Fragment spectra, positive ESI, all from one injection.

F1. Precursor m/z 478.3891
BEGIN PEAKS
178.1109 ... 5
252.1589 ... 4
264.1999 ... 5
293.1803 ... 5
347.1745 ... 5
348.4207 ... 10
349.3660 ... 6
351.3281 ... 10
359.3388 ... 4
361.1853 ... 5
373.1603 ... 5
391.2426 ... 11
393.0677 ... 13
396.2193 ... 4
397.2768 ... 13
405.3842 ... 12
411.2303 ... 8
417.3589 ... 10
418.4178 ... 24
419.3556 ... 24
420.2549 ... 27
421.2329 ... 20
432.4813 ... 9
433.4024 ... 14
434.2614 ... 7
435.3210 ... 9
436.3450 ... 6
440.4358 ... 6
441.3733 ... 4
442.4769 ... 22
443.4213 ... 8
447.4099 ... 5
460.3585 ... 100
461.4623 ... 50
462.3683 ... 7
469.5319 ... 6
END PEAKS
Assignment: Tentative composition C29H52NO4+. Eluted at 5366 s.

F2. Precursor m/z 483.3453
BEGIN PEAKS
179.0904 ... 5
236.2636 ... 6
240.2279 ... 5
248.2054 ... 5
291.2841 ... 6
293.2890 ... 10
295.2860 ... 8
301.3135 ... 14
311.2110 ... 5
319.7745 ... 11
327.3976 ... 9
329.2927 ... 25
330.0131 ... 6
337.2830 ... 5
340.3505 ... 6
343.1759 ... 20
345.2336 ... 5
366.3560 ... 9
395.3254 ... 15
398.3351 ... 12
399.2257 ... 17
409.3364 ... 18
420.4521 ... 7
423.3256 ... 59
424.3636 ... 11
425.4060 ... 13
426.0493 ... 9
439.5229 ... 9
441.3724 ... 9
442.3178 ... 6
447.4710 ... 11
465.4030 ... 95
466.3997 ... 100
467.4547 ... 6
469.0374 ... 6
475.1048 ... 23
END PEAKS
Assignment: Tentative composition C29H48NaO4+. This ion alone may not settle the call. Eluted at 5370 s.

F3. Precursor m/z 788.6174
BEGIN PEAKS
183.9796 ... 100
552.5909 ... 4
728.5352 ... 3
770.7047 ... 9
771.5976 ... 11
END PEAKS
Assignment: A weak lead: PC 36:1, C44H86NO8P, [M+H]+. A better scan would help confirm this. Eluted at 5371 s.

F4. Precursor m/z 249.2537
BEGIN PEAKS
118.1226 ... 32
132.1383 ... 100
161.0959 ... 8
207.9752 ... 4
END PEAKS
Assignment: By mass alone: 132.1383 C7H18NO+, 118.1226 C6H16NO+. Eluted at 5375 s.

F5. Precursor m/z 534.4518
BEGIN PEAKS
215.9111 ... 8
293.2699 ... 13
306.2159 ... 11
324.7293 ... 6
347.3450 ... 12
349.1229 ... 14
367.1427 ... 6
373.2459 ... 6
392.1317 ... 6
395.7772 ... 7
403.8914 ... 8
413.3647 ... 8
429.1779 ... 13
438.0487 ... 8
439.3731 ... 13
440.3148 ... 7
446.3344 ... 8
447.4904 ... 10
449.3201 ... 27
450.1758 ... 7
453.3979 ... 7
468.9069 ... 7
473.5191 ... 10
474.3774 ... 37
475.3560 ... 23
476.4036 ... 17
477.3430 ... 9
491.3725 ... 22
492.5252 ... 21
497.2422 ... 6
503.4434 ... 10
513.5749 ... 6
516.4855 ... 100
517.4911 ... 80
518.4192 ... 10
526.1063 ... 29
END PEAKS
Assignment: Tentative composition C33H60NO4+. Eluted at 5377 s.

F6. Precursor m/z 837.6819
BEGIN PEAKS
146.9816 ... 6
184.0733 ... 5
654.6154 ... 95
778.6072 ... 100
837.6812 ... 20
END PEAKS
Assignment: Likely the lipid SM 42:1;O2 (C47H95N2O6P, [M+Na]+). Eluted at 5379 s.
Peak formulas, by exact mass: 146.9816 C2H5NaO4P+; 654.6154 C42H81NNaO2+ (loss of C5H14NO4P); 778.6072 C44H86NNaO6P+ (loss of C3H9N); 837.6812 precursor

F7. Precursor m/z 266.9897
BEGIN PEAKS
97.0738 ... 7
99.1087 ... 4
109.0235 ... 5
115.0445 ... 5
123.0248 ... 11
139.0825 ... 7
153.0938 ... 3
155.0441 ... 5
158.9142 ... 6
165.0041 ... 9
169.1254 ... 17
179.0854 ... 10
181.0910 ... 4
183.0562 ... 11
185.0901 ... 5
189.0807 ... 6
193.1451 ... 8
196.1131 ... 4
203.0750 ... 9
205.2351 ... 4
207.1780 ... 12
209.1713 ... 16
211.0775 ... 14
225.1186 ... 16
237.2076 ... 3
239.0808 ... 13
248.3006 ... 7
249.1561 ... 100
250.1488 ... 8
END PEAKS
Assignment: Reads as inorganic or metal-containing ion. A better scan would help confirm this. Eluted at 5382 s.

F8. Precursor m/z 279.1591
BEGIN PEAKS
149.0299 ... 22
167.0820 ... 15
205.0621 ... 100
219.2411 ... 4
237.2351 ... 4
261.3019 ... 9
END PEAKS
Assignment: The ion is C16H23O4+. A better scan would help confirm this. Much of the strong signal is not assigned to this ion. Eluted at 5384 s.

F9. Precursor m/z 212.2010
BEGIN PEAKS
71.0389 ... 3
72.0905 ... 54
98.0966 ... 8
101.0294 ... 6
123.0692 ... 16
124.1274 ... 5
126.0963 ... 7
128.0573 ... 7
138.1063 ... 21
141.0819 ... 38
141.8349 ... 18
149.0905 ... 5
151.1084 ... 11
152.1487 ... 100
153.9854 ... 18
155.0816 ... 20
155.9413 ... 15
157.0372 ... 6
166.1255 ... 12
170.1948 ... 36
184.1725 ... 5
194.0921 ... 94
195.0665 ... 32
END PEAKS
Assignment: Tentative composition C13H26NO+. A better scan would help confirm this. Much of the strong signal is not assigned to this ion. Eluted at 5385 s.

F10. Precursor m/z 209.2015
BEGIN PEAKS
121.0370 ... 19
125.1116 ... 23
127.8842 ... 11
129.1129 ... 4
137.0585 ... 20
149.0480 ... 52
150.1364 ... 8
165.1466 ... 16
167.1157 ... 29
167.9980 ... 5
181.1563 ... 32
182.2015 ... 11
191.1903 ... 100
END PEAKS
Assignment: Tentative composition C13H25N2+. A better scan would help confirm this. Much of the strong signal is not assigned to this ion. Eluted at 5386 s.

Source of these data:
Sample origin: Homo sapiens
MS platform: LTQ Orbitrap Velos
Time: 0 h
Material: primary lung fibroblasts
Method: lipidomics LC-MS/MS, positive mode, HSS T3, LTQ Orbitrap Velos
Treatment: icMERS-CoV infection
Project: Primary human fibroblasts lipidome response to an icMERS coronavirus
